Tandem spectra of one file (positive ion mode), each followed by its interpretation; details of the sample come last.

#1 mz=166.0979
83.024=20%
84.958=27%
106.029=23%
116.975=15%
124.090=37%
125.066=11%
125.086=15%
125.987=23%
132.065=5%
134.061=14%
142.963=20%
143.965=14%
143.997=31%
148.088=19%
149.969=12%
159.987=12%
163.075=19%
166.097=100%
Tentative composition C8H12N3O+. This scan alone may not settle the call. Elutes at 5.0 min.

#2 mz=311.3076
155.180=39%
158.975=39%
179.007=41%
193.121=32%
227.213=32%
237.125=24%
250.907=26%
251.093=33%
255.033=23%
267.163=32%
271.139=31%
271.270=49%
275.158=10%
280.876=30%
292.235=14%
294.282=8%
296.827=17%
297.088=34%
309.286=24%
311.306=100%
Tentative composition C19H39N2O+. This scan alone may not settle the call. Some main peaks are unassigned, so the spectrum may be mixed. Elutes at 5.9 min.

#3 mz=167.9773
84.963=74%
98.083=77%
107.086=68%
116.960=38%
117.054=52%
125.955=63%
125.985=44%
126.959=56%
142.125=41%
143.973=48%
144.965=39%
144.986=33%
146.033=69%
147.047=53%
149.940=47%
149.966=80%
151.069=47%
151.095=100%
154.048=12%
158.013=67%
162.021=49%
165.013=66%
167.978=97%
Neutral losses: H2O to 149.966. Elutes at 3.2 min.

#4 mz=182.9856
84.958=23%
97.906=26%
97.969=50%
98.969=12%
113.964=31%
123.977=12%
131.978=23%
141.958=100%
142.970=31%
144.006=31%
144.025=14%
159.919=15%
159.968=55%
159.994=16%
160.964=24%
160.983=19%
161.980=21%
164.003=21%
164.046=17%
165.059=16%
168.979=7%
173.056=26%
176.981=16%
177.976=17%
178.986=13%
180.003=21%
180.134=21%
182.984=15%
Reads as inorganic or metal-containing ion. This scan alone may not settle the call. Elutes at 2.4 min.

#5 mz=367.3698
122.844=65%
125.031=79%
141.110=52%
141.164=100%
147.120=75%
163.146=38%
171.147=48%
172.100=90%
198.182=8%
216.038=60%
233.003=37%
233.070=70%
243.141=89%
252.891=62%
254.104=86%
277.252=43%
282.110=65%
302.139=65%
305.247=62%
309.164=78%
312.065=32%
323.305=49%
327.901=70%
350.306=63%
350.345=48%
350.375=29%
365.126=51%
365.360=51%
Neutral losses: NH3 to 350.345. Small ions: 141.164 C10H21+. Elutes at 7.5 min.

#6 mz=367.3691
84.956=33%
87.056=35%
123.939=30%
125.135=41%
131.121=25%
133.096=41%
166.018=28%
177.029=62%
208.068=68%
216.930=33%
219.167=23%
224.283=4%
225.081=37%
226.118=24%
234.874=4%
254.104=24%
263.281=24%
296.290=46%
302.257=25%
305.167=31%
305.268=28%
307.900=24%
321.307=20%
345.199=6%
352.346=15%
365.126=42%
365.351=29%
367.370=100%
Tentative composition C23H47N2O+. This scan alone may not settle the call. Some main peaks are unassigned, so the spectrum may be mixed. Elutes at 7.2 min.

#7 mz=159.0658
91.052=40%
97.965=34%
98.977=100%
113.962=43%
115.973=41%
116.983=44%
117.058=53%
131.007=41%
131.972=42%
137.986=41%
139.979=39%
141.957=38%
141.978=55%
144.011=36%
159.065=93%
Tentative composition C7H11O4+. This scan alone may not settle the call. Some main peaks are unassigned, so the spectrum may be mixed. Elutes at 2.9 min.

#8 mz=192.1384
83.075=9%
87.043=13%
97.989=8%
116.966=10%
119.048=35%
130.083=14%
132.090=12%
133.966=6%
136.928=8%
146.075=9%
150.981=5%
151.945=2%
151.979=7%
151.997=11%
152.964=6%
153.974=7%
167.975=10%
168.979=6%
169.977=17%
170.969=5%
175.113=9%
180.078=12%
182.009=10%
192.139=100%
Fragments: 175.113 C12H15O+, 119.048 C8H7O+. Tentative composition C12H18NO+. Elutes at 4.9 min.

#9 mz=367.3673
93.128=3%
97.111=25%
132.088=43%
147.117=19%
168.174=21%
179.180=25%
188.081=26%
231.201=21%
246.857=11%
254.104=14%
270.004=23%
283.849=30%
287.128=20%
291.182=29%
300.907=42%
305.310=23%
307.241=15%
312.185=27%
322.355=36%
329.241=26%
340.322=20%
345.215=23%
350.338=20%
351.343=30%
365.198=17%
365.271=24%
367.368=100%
Small ions: 168.174 C11H22N+, 147.117 C11H15+. Elutes at 7.4 min.

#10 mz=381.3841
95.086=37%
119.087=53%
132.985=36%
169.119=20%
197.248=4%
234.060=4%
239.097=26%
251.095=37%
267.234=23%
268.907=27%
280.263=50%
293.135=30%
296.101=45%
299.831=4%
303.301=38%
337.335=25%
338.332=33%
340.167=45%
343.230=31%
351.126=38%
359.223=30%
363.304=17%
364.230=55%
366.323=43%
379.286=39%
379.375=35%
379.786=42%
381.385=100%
Small ions: 119.087 C9H11+, 95.086 C7H11+. Elutes at 7.0 min.

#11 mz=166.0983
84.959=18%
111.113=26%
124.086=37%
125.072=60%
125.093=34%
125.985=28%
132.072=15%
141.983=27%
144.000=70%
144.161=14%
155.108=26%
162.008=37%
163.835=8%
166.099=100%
Composition C8H12N3O+; not identified further. This scan alone may not settle the call. Some main peaks are unassigned, so the spectrum may be mixed. Elutes at 5.6 min.

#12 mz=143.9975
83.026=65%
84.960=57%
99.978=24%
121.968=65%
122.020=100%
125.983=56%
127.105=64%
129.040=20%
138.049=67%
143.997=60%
Reads as inorganic or metal-containing ion. This scan alone may not settle the call. Elutes at 3.9 min.

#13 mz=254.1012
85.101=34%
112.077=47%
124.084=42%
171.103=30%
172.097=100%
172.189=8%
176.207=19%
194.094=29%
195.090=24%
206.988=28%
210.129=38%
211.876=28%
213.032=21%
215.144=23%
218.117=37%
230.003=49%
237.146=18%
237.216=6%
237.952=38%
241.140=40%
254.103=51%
Small ions: 112.077 C6H10NO+, 85.101 C6H13+. Elutes at 6.9 min.

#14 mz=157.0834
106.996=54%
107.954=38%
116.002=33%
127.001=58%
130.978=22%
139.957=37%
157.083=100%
Tentative composition C6H14NaO3+. Another ion of the same compound would help confirm this. Some main peaks are unassigned, so the spectrum may be mixed. Elutes at 1.2 min.

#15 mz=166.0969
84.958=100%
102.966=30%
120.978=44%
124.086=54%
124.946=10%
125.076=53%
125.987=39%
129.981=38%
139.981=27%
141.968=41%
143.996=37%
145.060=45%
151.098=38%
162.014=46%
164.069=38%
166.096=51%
Tentative composition C8H12N3O+. This scan alone may not settle the call. Some main peaks are unassigned, so the spectrum may be mixed. Elutes at 5.0 min.

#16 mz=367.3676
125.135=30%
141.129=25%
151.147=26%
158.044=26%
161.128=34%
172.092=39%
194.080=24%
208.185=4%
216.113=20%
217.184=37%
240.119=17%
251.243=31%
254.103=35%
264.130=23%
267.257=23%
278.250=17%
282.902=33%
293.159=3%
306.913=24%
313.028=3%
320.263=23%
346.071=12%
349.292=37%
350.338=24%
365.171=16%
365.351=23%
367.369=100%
Tentative composition C23H47N2O+. This scan alone may not settle the call. Some main peaks are unassigned, so the spectrum may be mixed. Elutes at 7.0 min.

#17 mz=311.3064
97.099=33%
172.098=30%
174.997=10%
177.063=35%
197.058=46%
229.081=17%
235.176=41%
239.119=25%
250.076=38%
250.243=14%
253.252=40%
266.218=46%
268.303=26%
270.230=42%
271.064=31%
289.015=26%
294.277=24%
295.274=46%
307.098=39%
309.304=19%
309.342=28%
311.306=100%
Main product ions: 295.274 C18H35N2O+, 253.252 C17H33O+. Tentative composition C19H39N2O+. Some main peaks are unassigned, so the spectrum may be mixed. Elutes at 6.0 min.

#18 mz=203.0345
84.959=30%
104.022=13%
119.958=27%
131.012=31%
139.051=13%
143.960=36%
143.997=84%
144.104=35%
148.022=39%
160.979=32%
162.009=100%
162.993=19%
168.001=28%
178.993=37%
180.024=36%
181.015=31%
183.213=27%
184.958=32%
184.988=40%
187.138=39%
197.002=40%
Neutral losses: C3H9N to 143.960. Elutes at 2.2 min.

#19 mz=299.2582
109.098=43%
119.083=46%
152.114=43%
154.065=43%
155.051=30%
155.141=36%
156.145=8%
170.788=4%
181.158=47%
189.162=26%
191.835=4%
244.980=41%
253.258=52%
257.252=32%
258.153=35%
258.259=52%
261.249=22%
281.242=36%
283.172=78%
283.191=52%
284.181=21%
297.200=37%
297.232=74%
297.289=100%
Tentative composition C18H35O3+. Some main peaks are unassigned, so the spectrum may be mixed. Elutes at 6.9 min.

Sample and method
MS platform: maXis
Sample: method: C18 reversed-phase, positive mode, maXis; run type: blank
Study: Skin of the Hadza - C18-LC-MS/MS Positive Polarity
